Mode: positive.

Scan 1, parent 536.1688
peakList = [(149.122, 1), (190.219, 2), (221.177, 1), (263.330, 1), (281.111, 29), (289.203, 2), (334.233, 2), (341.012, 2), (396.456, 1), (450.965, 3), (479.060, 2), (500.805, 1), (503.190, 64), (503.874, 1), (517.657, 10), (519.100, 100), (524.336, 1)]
Reads as siloxane background ion. This scan alone may not settle the call. Retention 0.2 min.

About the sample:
Sample origin: Homo sapiens
MS platform: LTQ Orbitrap Velos
Study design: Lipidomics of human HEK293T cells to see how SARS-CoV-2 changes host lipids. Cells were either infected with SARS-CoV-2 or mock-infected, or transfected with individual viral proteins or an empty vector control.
Time: 48 h
Treatment: viral protein orf7b plasmid
Strain: HEK293T
Material: cells
Data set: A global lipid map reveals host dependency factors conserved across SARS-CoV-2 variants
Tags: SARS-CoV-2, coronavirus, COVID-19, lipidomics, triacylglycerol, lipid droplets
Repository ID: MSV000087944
